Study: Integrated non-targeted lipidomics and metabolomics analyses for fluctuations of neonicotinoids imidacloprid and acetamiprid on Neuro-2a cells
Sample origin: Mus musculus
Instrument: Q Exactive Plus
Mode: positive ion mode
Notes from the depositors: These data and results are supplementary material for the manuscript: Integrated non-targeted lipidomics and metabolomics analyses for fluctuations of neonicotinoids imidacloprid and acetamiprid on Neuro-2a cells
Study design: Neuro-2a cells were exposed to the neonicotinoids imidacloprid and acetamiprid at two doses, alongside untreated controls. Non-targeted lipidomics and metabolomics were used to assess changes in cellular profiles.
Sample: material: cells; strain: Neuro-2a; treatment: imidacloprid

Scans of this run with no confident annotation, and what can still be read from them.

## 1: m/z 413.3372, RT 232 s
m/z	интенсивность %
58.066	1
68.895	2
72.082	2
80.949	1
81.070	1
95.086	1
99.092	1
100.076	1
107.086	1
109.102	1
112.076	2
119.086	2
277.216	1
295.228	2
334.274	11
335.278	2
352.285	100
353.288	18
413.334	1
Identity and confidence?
Tentative formulas, best first: C23H45N2O4+ 0.84. The first would be C23H44N2O4 as [M+H]+. If C23H45N2O4+: peaks explained: 352.285 C21H38NO3+, 334.274 C21H36NO2+.

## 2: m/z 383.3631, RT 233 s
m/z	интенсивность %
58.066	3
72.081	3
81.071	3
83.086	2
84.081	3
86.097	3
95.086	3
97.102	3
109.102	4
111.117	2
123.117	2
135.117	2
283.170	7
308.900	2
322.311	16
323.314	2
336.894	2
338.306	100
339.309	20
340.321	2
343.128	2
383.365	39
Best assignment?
C23H47N2O2+; most likely C23H46N2O2 as [M+H]+. No structure assigned. Estimated probability 0.79.
Peaks:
- 322.311 C21H40NO+ (loss of C2H7NO)
- 338.306 C21H40NO2+ (loss of C2H7N)
- 383.365 C23H47N2O2+ (precursor)
Chance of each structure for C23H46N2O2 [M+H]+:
- N-[3-(dimethylamino)propyl]-12-hydroxyoctadec-9-enamide, CCCCCCC(O)CC=CCCCCCCCC(=O)NCCCN(C)C: 44%
- CCCCCCCCC=CCCCCCCCC(=O)N(O)CCCN(C)C: 8%
- not listed: 48%

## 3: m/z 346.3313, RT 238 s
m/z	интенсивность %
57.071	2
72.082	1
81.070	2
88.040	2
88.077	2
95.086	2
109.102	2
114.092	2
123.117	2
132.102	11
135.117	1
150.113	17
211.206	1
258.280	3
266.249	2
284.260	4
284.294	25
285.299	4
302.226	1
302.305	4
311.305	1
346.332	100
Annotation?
Ion formula C20H44NO3+; adduct and structure open. Class: Organonitrogen compounds. Estimated probability 0.96.
Peaks:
- 57.071 C4H9+
- 81.070 C6H9+
- 88.040 C3H6NO2+
- 88.077 C4H10NO+
- 95.086 C7H11+
- 109.102 C8H13+
- 114.092 C6H12NO+
- 123.117 C9H15+
- 132.102 C6H14NO2+
- 150.113 C6H16NO3+
- 258.280 C16H36NO+ (loss of C4H8O2)
- 266.249 C17H32NO+ (loss of C3H12O2)
- 284.260 C17H34NO2+ (loss of C3H10O)
- 346.332 C20H44NO3+ (precursor)
Chance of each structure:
- tris(2-hydroxyethyl)-tetradecylazanium, CCCCCCCCCCCCCC[N+](CCO)(CCO)CCO as [M]+: 48%
- 2-[2-(2-hydroxyethoxy)ethyl-tetradecylamino]ethanol, CCCCCCCCCCCCCCN(CCO)CCOCCO as [M+H]+: 10%
- not listed: 42%

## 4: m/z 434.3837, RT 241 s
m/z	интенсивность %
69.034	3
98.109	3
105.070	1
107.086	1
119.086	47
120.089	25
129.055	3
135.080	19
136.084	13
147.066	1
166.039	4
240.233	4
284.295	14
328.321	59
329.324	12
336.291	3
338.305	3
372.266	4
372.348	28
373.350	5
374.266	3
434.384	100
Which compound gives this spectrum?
Ion formula probably C24H52NO5+. Estimated probability 0.66.
Peaks:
- 69.034 C4H5O+
- 119.086 C9H11+
- 129.055 C6H9O3+
- 135.080 C9H11O+
- 284.295 C18H38NO+
- 328.321 C20H42NO2+
- 336.291 C21H38NO2+ (loss of C3H14O3)
- 338.305 C21H40NO2+ (loss of C3H12O3)
- 372.348 C22H46NO3+ (loss of C2H6O2)
- 434.384 C24H52NO5+ (precursor)
Chance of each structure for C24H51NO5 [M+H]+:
- CCCCCCCCCCCCCCN(CCOCCO)CCOCCOCCO (in silico): 21%
- not listed: 79%

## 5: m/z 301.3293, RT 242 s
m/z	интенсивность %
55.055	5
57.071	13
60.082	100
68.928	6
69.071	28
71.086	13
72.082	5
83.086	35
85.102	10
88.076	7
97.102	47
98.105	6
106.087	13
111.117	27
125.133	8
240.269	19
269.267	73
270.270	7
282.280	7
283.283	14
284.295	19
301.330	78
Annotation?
Low-mass fragments fit 97.102 C7H13+, 88.076 C4H10NO+, 85.102 C6H13+, 83.086 C6H11+, 71.086 C5H11+, 69.071 C5H9+, 60.082 C3H10N+, 55.055 C4H7+.

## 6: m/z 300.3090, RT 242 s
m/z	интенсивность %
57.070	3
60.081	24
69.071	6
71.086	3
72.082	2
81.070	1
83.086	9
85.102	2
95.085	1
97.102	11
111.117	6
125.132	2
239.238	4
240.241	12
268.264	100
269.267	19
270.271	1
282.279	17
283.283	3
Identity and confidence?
Ion formula probably C18H39N2O+. The selected precursor is its M+1 isotope peak. Estimated probability 0.81.

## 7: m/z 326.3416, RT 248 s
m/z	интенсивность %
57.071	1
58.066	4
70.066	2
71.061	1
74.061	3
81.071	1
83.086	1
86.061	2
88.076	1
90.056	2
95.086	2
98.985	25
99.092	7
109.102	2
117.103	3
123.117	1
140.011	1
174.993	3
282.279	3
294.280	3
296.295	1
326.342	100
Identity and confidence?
Ion formula C21H44NO+; adduct and structure open. A better scan would help confirm this.

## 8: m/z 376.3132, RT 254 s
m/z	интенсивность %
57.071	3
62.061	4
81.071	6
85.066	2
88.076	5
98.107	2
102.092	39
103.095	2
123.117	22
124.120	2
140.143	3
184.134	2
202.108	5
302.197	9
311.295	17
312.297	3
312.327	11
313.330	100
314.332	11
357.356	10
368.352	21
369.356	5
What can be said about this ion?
Low-mass fragments fit 123.117 C9H15+, 102.092 C5H12NO+, 81.071 C6H9+.

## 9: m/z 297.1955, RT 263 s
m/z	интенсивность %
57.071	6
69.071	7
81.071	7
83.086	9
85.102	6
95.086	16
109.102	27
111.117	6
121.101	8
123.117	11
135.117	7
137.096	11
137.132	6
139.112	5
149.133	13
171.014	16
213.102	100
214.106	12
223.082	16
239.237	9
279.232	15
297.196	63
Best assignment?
Low-mass fragments fit 149.133 C11H17+, 137.132 C10H17+, 137.096 C9H13O+, 135.117 C10H15+, 123.117 C9H15+, 121.101 C9H13+, 111.117 C8H15+, 109.102 C8H13+, 95.086 C7H11+, 85.102 C6H13+, 83.086 C6H11+, 81.071 C6H9+, 69.071 C5H9+, 57.071 C4H9+. Tentative formulas, best first: C19H25N2O+ 0.10.

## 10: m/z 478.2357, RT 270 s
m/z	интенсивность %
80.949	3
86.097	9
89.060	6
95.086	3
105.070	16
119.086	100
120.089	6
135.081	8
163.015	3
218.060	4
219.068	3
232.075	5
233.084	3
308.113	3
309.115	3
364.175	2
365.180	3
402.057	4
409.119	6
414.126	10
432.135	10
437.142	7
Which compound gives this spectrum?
Low-mass fragments fit 135.081 C9H11O+, 119.086 C9H11+, 105.070 C8H9+, 89.060 C4H9O2+, 86.097 C5H12N+.

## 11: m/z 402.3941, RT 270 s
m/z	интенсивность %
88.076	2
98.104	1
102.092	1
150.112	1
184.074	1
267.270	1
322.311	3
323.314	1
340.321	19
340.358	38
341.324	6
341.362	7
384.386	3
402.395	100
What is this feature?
Ion formula probably C24H52NO3+. Estimated probability 0.60.
Peaks:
- 88.076 C4H10NO+
- 322.311 C21H40NO+ (loss of C3H12O2)
- 340.358 C22H46NO+ (loss of C2H6O2)
- 384.386 C24H50NO2+ (loss of H2O)
- 402.395 C24H52NO3+ (precursor)
Chance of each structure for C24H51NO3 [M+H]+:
- 2-[2-(2-hydroxyethoxy)ethyl-octadecylamino]ethanol, CCCCCCCCCCCCCCCCCCN(CCO)CCOCCO: 15%
- not listed: 85%

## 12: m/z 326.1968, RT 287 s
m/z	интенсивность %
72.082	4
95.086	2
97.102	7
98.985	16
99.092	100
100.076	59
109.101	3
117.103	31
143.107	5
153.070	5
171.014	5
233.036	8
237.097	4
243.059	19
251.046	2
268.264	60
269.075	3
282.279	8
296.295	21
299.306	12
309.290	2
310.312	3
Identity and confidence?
Ion formula probably C17H28NO5+. This spectrum alone may not be enough to confirm it. Some main peaks are unassigned, so the spectrum may be mixed.

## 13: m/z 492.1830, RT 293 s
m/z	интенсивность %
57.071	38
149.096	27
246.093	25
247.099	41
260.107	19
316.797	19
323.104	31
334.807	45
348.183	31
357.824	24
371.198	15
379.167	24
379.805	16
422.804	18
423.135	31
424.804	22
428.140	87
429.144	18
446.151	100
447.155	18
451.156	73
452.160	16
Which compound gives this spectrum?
Low-mass fragments fit 57.071 C4H9+.

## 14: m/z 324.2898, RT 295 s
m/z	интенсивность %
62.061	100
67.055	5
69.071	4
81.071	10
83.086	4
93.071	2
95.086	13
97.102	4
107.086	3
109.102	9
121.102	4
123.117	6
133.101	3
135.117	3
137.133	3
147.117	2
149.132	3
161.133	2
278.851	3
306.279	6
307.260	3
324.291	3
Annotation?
A weak lead: NAE 18:2, C20H37NO2, [M+H]+. Estimated probability 0.56.
Peaks:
- 62.061 C2H8NO+
- 67.055 C5H7+
- 81.071 C6H9+
- 83.086 C6H11+
- 95.086 C7H11+
- 97.102 C7H13+
- 109.102 C8H13+
- 123.117 C9H15+
- 306.279 C20H36NO+ (loss of H2O)
- 324.291 C20H38NO2+ (precursor)

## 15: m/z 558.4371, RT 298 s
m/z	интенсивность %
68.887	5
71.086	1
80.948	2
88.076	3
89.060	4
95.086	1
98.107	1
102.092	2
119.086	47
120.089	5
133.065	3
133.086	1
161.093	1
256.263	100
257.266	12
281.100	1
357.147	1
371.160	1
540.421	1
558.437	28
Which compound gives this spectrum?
Tentative formulas, best first: C31H60NO7+ 0.77. If C31H60NO7+: fragment formulas: 256.263 C16H34NO+, 119.086 C9H11+.

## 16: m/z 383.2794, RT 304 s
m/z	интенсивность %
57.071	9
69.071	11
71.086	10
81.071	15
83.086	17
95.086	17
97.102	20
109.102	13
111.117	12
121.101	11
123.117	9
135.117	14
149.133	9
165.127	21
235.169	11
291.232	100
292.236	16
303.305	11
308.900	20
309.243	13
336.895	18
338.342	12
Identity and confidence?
C22H39O5+; most likely C22H38O5 as [M+H]+. No structure assigned. Estimated probability 0.86.
Peaks:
- 57.071 C4H9+
- 69.071 C5H9+
- 71.086 C5H11+
- 81.071 C6H9+
- 83.086 C6H11+
- 95.086 C7H11+
- 97.102 C7H13+
- 109.102 C8H13+
- 111.117 C8H15+
- 121.101 C9H13+
- 123.117 C9H15+
- 135.117 C10H15+
- 149.133 C11H17+
- 165.127 C11H17O+
- 235.169 C15H23O2+
- 291.232 C19H31O2+ (loss of C3H8O3)
- 309.243 C19H33O3+ (loss of C3H6O2)
Chance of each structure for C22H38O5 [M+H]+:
- CCCCCc1cc(C)c(CCCCCCCCC(=O)OCC(O)CO)o1 (in silico): 12%
- CCCCc1oc(CCCCCCCCC(=O)OCC(O)CO)c(C)c1C (in silico): 3%
- not listed: 85%

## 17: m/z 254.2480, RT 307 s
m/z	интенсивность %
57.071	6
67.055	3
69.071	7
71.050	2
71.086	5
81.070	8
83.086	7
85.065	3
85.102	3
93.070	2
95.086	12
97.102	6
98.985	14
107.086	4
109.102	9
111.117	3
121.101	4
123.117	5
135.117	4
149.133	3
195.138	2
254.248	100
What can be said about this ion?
Ion formula C16H32NO+; adduct and structure open. Estimated probability 0.98.
Peaks:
- 57.071 C4H9+
- 67.055 C5H7+
- 69.071 C5H9+
- 71.050 C4H7O+
- 71.086 C5H11+
- 81.070 C6H9+
- 83.086 C6H11+
- 85.065 C5H9O+
- 85.102 C6H13+
- 93.070 C7H9+
- 95.086 C7H11+
- 97.102 C7H13+
- 107.086 C8H11+
- 109.102 C8H13+
- 111.117 C8H15+
- 121.101 C9H13+
- 123.117 C9H15+
- 135.117 C10H15+
- 254.248 C16H32NO+ (precursor)

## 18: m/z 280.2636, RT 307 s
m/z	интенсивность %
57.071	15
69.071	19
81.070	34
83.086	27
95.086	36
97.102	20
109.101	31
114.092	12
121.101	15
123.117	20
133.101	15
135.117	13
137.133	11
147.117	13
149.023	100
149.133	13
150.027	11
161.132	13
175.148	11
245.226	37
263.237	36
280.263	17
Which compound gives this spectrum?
Ion formula C18H34NO+; adduct and structure open. Estimated probability 0.97.
Peaks:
- 57.071 C4H9+
- 69.071 C5H9+
- 81.070 C6H9+
- 83.086 C6H11+
- 95.086 C7H11+
- 97.102 C7H13+
- 109.101 C8H13+
- 114.092 C6H12NO+
- 121.101 C9H13+
- 123.117 C9H15+
- 133.101 C10H13+
- 135.117 C10H15+
- 137.133 C10H17+
- 147.117 C11H15+
- 149.133 C11H17+
- 245.226 C18H29+ (loss of H2O + NH3)
- 263.237 C18H31O+ (loss of NH3)
- 280.263 C18H34NO+ (precursor)

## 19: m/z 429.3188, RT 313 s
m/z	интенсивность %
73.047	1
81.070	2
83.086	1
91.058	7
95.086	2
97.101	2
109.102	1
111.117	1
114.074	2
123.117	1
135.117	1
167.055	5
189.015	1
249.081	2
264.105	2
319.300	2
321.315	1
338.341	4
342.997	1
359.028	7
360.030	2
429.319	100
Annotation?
Ion formula C22H46NaO6+; adduct and structure open. This ion alone may not settle the call.

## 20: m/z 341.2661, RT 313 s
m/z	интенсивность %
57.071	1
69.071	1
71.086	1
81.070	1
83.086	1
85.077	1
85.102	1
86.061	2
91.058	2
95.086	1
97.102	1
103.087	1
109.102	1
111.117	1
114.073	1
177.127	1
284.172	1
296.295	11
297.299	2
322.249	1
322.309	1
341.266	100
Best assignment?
Ion formula C18H38NaO4+; adduct and structure open. This ion alone may not settle the call.

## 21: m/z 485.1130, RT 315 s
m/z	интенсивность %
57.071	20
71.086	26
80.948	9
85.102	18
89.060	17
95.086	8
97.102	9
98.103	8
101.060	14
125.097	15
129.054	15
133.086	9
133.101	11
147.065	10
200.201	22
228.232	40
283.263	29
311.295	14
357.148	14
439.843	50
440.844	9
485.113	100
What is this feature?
Ion formula probably C23H21F3N2NaO3S+. This ion alone may not settle the call. Estimated probability 0.68.
Peaks:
- 57.071 C4H9+
- 71.086 C5H11+
- 85.102 C6H13+
- 95.086 C7H11+
- 97.102 C7H13+
- 101.060 C5H9O2+
- 125.097 C8H13O+
- 129.054 C6H9O3+
- 133.101 C10H13+
- 147.065 C7H12FS+
- 357.148 C22H20F3O+
- 485.113 C23H21F3N2NaO3S+ (precursor)

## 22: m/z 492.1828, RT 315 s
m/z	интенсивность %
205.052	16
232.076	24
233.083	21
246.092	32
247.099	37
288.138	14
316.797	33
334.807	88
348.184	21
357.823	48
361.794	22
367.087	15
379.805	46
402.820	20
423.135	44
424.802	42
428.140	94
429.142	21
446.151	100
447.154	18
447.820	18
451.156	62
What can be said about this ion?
Unknown.
